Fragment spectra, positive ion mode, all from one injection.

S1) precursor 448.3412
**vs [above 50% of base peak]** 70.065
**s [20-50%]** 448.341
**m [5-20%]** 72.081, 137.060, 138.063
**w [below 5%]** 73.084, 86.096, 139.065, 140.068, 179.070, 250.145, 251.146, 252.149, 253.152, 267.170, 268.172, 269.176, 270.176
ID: Fragments with one fitting formula: 137.060 C8H9O2+, 72.081 C4H10N+, 70.065 C4H8N+. Candidate ion formulas, none certain: C27H46NO4+ 0.49. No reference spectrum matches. Retention time: 4.6 min.

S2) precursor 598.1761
**vs [above 50% of base peak]** 151.039 [C8H7O3+]
**s [20-50%]** 179.070 [C10H11O3+]
**m [5-20%]** 70.065, 86.096, 137.060 [C8H9O2+]
**w [below 5%]** 65.919, 67.054, 72.081, 84.080, 95.049, 99.078, 110.071, 120.081, 141.055, 262.899, 349.251, 440.037, 456.006
ID: Best ion formula, uncertain: C26H32NO15+. Confidence 0.74. Retention time: 4.6 min.

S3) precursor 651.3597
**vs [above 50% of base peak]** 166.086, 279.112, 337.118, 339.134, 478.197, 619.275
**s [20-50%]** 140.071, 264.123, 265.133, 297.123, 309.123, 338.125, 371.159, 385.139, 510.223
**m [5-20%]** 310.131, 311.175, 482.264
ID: Fragments with one fitting formula: 166.086 C9H12NO2+, 140.071 C7H10NO2+. Formula: undetermined. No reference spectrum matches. Retention time: 4.6 min.

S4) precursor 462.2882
**vs [above 50% of base peak]** 104.053 [C4H10NS+], 150.058 [C5H12NO2S+]
**s [20-50%]** 56.050 [C3H6N+], 133.032 [C5H9O2S+]
**m [5-20%]** 55.055 [C4H7+], 61.011 [C2H5S+], 71.086 [C5H11+], 97.101 [C7H13+], 102.055 [C4H8NO2+]
**w [below 5%]** 67.054, 79.054, 81.070, 83.086 [C6H11+], 87.026 [C4H7S+], 99.081, 107.085, 125.096 [C8H13O+], 189.112 [C9H17O4+]
ID: Best ion formula, uncertain: C23H44NO6S+. Confidence 0.72. Retention time: 4.6 min.

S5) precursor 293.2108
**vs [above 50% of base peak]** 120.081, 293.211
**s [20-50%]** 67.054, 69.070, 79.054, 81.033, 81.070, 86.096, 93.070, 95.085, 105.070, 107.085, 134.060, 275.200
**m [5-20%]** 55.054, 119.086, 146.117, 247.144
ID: Neutral losses: H2O to 275.200. Fragments with one fitting formula: 119.086 C9H11+, 107.085 C8H11+, 105.070 C8H9+, 95.085 C7H11+, 93.070 C7H9+, 86.096 C5H12N+, 81.070 C6H9+, 81.033 C5H5O+, 79.054 C6H7+, 69.070 C5H9+, 67.054 C5H7+, 55.054 C4H7+. Formula: undetermined. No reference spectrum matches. Retention time: 4.6 min.

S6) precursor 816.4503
**vs [above 50% of base peak]** 70.065 [C4H8N+], 229.155 [C11H21N2O3+]
**s [20-50%]** 136.076 [C8H10NO+], 425.276
**m [5-20%]** 72.081 [C4H10N+], 91.054 [C7H7+], 91.060, 169.134 [C9H17N2O+], 197.129 [C10H17N2O2+], 265.118 [C13H17N2O4+], 293.113 [C14H17N2O5+], 392.181 [C19H26N3O6+], 489.234, 588.301 [C29H42N5O8+]
**w [below 5%]** 84.044 [C4H6NO+], 119.049, 431.337, 560.304 [C23H42N7O9+]
ID: Likely formula C40H61N7O11 ([M+H]+, ion C40H62N7O11+). Class: Carboxylic acids and derivatives. Confidence 0.89. Retention time: 4.6 min.

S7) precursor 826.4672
**vs [above 50% of base peak]** 86.096 [C5H12N+]
**s [20-50%]** 244.092 [C9H14N3O5+], 301.115, 581.290, 598.318 [C26H44N7O9+], 694.377 [C32H52N7O10+ (C5H12N2O2 lost)]
**m [5-20%]** 70.065 [C4H8N+], 87.055 [C3H7N2O+], 102.055 [C4H8NO2+], 199.180 [C11H23N2O+], 209.056, 226.083, 227.066, 284.089 [C12H10N7O2+], 372.151, 485.234, 553.296, 711.404
ID: Best ion formula, uncertain: C37H64N9O12+. Confidence 0.66. Retention time: 4.6 min.

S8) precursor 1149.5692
**vs [above 50% of base peak]** 85.028 [C4H5O2+], 97.028 [C5H5O2+], 127.039 [C6H7O3+], 205.071 [C8H13O6+]
**s [20-50%]** 69.034 [C4H5O+], 109.028 [C6H5O2+], 141.018 [C6H5O4+], 145.049 [C6H9O4+], 439.358 [C30H47O2+]
**m [5-20%]** 61.029 [C2H5O2+], 81.033 [C5H5O+], 95.013 [C5H3O2+], 95.085 [C7H11+], 107.086 [C8H11+], 109.101 [C8H13+], 175.060 [C7H11O5+], 421.346 [C30H45O+], 457.366
ID: Tentatively CC(=O)OC1CC(C)(C)CC2C3=CCC4C5(C)CCC(OC6OC(C(=O)O)C(O)C(OC7OCC(O)C(O)C7OC7OC(CO)C(O)C(O)C7O)C6OC6OC(CO)C(O)C(O)C6O)C(C)(C)C5CCC4(C)C3(C)CC(O)C12CO or a related isomer (C55H88O25, [M+H]+). Confidence 0.51. Retention time: 4.7 min.

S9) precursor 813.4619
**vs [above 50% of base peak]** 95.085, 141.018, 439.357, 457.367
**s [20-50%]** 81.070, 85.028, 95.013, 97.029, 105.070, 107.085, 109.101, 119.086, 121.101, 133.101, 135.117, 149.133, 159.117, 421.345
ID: Fragments with one fitting formula: 159.117 C12H15+, 141.018 C6H5O4+, 135.117 C10H15+, 133.101 C10H13+, 121.101 C9H13+, 119.086 C9H11+, 109.101 C8H13+, 107.085 C8H11+, 105.070 C8H9+, 97.029 C5H5O2+, 95.085 C7H11+, 95.013 C5H3O2+, 85.028 C4H5O2+, 81.070 C6H9+. Formula: undetermined. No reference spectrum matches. Retention time: 4.7 min.

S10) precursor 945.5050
**vs [above 50% of base peak]** 95.085 [C7H11+], 141.018 [C6H5O4+], 421.345 [C30H45O+], 439.356 [C30H47O2+]
**s [20-50%]** 61.029 [C2H5O2+], 73.028 [C3H5O2+], 81.070 [C6H9+], 85.028 [C4H5O2+], 95.013 [C5H3O2+], 97.028 [C5H5O2+], 105.070 [C8H9+], 107.085 [C8H11+], 109.101 [C8H13+], 119.085 [C9H11+], 121.101 [C9H13+], 133.101 [C10H13+], 147.117 [C11H15+], 159.116 [C12H15+]
ID: Likely formula C47H76O19 ([M+H]+, ion C47H77O19+). Confidence 0.97. Retention time: 4.7 min.
Candidates for C47H76O19 [M+H]+, with the chance of each: Kudzusaponin SA2, CC1(C)CC2C3=CCC4C5(C)CCC(OC6OC(C(=O)O)C(O)C(O)C6OC6OC(CO)C(O)C(O)C6O)C(C)(CO)C5CCC4(C)C3(C)CCC2(C)C(OC2OCC(O)C(O)C2O)C1O 15% | other 85%

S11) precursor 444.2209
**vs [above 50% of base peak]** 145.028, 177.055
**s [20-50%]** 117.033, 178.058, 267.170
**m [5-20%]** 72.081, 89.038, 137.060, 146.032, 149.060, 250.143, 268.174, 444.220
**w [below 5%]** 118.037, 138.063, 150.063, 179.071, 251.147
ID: Composition C24H31N2O6+; not identified further. The selected precursor is its M+1 isotope peak. Confidence 0.93. Retention time: 4.7 min.

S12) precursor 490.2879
**vs [above 50% of base peak]** 72.081 [C4H10N+], 86.096 [C5H12N+], 120.081 [C8H10N+], 137.060 [C8H9O2+], 250.144 [C14H20NO3+], 445.233
**s [20-50%]** 116.071 [C5H10NO2+], 267.171 [C14H23N2O3+]
**m [5-20%]** 70.065 [C4H8N+], 87.100, 104.053, 179.071 [C10H11O3+], 217.137, 229.155 [C11H21N2O3+], 233.165 [C14H21N2O+], 245.132 [C19H17+], 261.160 [C15H21N2O2+], 262.163
ID: Likely formula C24H41N3O6 ([M+Na]+, ion C24H41N3NaO6+). Another ion of the same compound would help confirm this. Confidence 0.74. Retention time: 4.7 min.

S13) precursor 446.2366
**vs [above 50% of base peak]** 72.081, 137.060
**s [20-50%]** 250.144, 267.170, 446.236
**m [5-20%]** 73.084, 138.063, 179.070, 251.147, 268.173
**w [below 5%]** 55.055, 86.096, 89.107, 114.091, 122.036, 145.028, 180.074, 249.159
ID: Fragments with one fitting formula: 137.060 C8H9O2+, 72.081 C4H10N+. Formula: undetermined. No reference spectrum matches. Retention time: 4.7 min.

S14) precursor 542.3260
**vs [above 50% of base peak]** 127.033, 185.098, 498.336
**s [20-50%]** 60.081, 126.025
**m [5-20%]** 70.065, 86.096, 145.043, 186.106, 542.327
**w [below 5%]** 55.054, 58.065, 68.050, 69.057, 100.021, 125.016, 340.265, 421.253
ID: Neutral losses: CO2 to 498.336. Fragments with one fitting formula: 86.096 C5H12N+, 70.065 C4H8N+, 60.081 C3H10N+. Formula: undetermined. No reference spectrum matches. Retention time: 4.7 min.

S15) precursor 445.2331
**vs [above 50% of base peak]** 72.081 [C4H10N+], 137.060 [C8H9O2+], 250.144 [C14H20NO3+ (C10H13NO3 lost)], 267.170 [C14H23N2O3+ (C10H10O3 lost)]
**s [20-50%]** 445.233 [precursor]
**m [5-20%]** 179.071 [C10H11O3+]
**w [below 5%]** 55.055, 89.107, 114.091, 117.033, 122.036, 145.028, 146.032, 151.075, 177.055 [C10H9O3+], 178.058, 249.160, 268.173
ID: Tentatively JBIR-94, COc1cc(CCC(=O)NCCCCNC(=O)CCc2ccc(O)c(OC)c2)ccc1O (C24H32N2O6, [M+H]+). Class: Phenols. Confidence 0.69. Retention time: 4.7 min.
Candidates for C24H32N2O6 [M+H]+, with the chance of each: JBIR-94, COc1cc(CCC(=O)NCCCCNC(=O)CCc2ccc(O)c(OC)c2)ccc1O 69% | other 31%

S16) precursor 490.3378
**vs [above 50% of base peak]** 85.028 [C4H5O2+], 490.338 [precursor]
**s [20-50%]** 137.060 [C8H9O2+]
**m [5-20%]** 60.081 [C3H10N+], 67.054 [C5H7+], 69.070 [C5H9+], 72.081 [C4H10N+], 79.054 [C6H7+], 81.070 [C6H9+], 86.096 [C5H12N+], 93.070 [C7H9+], 95.086 [C7H11+], 109.101 [C8H13+], 121.101 [C9H13+], 250.144 [C14H20NO3+], 267.171, 293.211, 445.234
ID: Tentatively the lipid CAR 18:1;O4 (C25H47NO8, [M+H]+). Confidence 0.58. Retention time: 4.7 min.

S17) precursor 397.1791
**vs [above 50% of base peak]** 234.149 [C14H20NO2+ (C5H9NO3S lost)]
**m [5-20%]** 59.049 [C3H7O+], 72.081 [C4H10N+], 148.076 [C9H10NO+], 150.091 [C9H12NO+], 176.107 [C11H14NO+], 192.138 [C12H18NO+], 216.138 [C14H18NO+ (C5H11NO4S lost)], 379.295
**w [below 5%]** 67.054 [C5H7+], 70.065 [C4H8N+], 81.070, 120.081, 137.083, 147.068, 163.100, 188.107 [C12H14NO+], 201.116
ID: Best ion formula, uncertain: C19H29N2O5S+. Confidence 0.56. Retention time: 4.7 min.

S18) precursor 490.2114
**vs [above 50% of base peak]** 85.028 [C4H5O2+], 410.253 [C22H36NO6+ (SO3 lost)]
**s [20-50%]** 123.044 [C7H7O2+], 137.060 [C8H9O2+]
**m [5-20%]** 60.081 [C3H10N+], 72.081 [C4H10N+], 81.070 [C6H9+], 86.096 [C5H12N+], 95.085 [C7H11+], 120.081 [C8H10N+], 249.149 [C15H21O3+], 250.144 [C14H20NO3+], 267.171, 445.232 [C21H35NO9+•]
**w [below 5%]** 93.070 [C7H9+], 144.102 [C7H14NO2+], 149.060 [C9H9O2+], 163.075 [C10H11O2+]
ID: Likely formula C22H35NO9S ([M+H]+, ion C22H36NO9S+). Class: Fatty Acyls. Confidence 0.85. Retention time: 4.8 min.
Candidates for C22H35NO9S [M+H]+, with the chance of each: C[N+](C)(C)CC(CC(=O)[O-])OC(=O)CCCCCCCCc1ccc(O)c(OS(=O)(=O)O)c1 (in silico) 8% | C[N+](C)(C)CC(CC(=O)[O-])OC(=O)CCCCCCCCc1cc(O)cc(OS(=O)(=O)O)c1 (in silico) 6% | C[N+](C)(C)CC(CC(=O)[O-])OC(=O)CCCCCCCCc1ccc(OS(=O)(=O)O)c(O)c1 (in silico) 3% | other 83%

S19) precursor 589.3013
**vs [above 50% of base peak]** 343.165 [C19H23N2O4+]
**s [20-50%]** 589.302 [precursor]
**m [5-20%]** 136.076 [C8H10NO+], 164.071 [C9H10NO2+], 211.122 [C14H15N2+], 464.218 [C26H30N3O5+ (C7H11NO lost)]
**w [below 5%]** 86.096, 120.080, 180.102 [C10H14NO2+], 210.116, 225.138 [C15H17N2+], 228.048, 239.155, 269.127, 283.144, 297.123, 465.225, 467.241
ID: Tentatively C=CC1=C(C)C(CC2=NC(=Cc3[nH]c(CC4NC(=O)C(C)=C4CC)c(C)c3CCC(=O)O)C(CCC(=O)O)=C2C)NC1=O (C33H40N4O6, [M+H]+). Class: Tetrapyrroles and derivatives. Confidence 0.64. Retention time: 4.8 min.
Candidates for C33H40N4O6 [M+H]+, with the chance of each: C=CC1=C(C)C(CC2=NC(=Cc3[nH]c(CC4NC(=O)C(C)=C4CC)c(C)c3CCC(=O)O)C(CCC(=O)O)=C2C)NC1=O 64% | other 36%

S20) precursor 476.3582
**vs [above 50% of base peak]** 85.028 [C4H5O2+], 476.359 [precursor]
**s [20-50%]** 130.050 [C5H8NO3+]
**m [5-20%]** 55.054 [C4H7+], 56.050 [C3H6N+], 60.081 [C3H10N+], 67.054 [C5H7+], 69.070 [C5H9+], 81.070 [C6H9+], 84.044 [C4H6NO+], 93.070 [C7H9+], 95.086 [C7H11+], 109.101 [C8H13+], 144.102 [C7H14NO2+], 228.047, 279.234
**w [below 5%]** 79.054 [C6H7+], 261.221 [C18H29O+]
ID: Tentatively the lipid CAR 18:0;O3 (C25H49NO7, [M+H]+). Confidence 0.78. Retention time: 4.8 min.

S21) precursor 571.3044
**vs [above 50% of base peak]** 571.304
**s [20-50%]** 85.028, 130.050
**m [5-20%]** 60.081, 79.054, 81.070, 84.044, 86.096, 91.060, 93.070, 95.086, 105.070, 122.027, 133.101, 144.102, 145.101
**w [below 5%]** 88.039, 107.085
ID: Fragments with one fitting formula: 145.101 C11H13+, 144.102 C7H14NO2+, 133.101 C10H13+, 130.050 C5H8NO3+, 107.085 C8H11+, 105.070 C8H9+, 95.086 C7H11+, 93.070 C7H9+, 88.039 C3H6NO2+, 86.096 C5H12N+, 85.028 C4H5O2+, 84.044 C4H6NO+, 81.070 C6H9+, 79.054 C6H7+, 60.081 C3H10N+. Candidate ion formulas, none certain: C28H47N2O8S+ 0.50. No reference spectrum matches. Retention time: 4.8 min.

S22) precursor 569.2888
**vs [above 50% of base peak]** 569.289 [precursor]
**s [20-50%]** 85.028 [C4H5O2+], 122.027 [C3H8NO2S+]
**m [5-20%]** 60.081 [C3H10N+], 70.065 [C4H8N+], 76.021 [C2H6NS+], 79.054 [C6H7+], 84.044 [C4H6NO+], 84.081 [C5H10N+], 86.096 [C5H12N+], 105.070 [C8H9+], 110.071, 117.070 [C9H9+], 119.086 [C9H11+], 130.050 [C5H8NO3+], 131.085 [C10H11+], 145.101 [C11H13+], 185.132 [C14H17+]
ID: Best ion formula, uncertain: C26H46N2NaO8S+. Another ion of the same compound would help confirm this. Confidence 0.71. Retention time: 4.8 min.

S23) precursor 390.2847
**vs [above 50% of base peak]** 104.071 [C4H10NO2+]
**s [20-50%]** 86.060 [C4H8NO+], 390.284 [precursor]
**m [5-20%]** 58.065 [C3H8N+], 204.159 [C10H22NO3+ (C10H18O3 lost)], 276.180 [C13H26NO5+ (C7H14O lost)]
**w [below 5%]** 56.050, 67.054, 74.060, 81.070, 86.096, 95.085, 130.065, 131.069, 135.117, 157.102, 217.137, 372.269
ID: Best ion formula, uncertain: C20H40NO6+. This scan alone may not settle the call. Confidence 0.71. Retention time: 4.9 min.

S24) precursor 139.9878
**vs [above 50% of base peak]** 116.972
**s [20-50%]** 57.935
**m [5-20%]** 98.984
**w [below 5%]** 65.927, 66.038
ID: Reads as inorganic or metal-containing ion. Confidence 0.80. Retention time: 4.9 min.

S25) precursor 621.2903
**vs [above 50% of base peak]** 107.049 [C7H7O+], 137.060 [C8H9O2+], 206.118 [C12H16NO2+], 603.282 [C33H39N4O7+ (H2O lost)]
**s [20-50%]** 72.081 [C4H10N+], 124.076 [C7H10NO+], 136.076 [C8H10NO+], 164.071 [C9H10NO2+], 207.121, 277.190 [C16H25N2O2+], 279.113 [C17H15N2O2+], 339.134 [C19H19N2O4+], 454.268 [C26H36N3O4+ (C7H5NO4 lost)], 455.277 [C26H37N3O4+•]
**m [5-20%]** 86.096 [C5H12N+], 297.123 [C17H17N2O3+], 436.221 [C22H32N2O7+•], 478.194
ID: Best ion formula, uncertain: C33H41N4O8+. This scan alone may not settle the call. Confidence 0.63. Retention time: 4.9 min.

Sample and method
Source: Mus musculus
MS platform: Q Exactive
Preparation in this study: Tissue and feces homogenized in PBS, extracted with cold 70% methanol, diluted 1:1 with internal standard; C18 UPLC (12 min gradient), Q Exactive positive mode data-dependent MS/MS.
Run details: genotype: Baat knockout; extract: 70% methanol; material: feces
Dataset: BAAT knockout mouse metabolome
Accession: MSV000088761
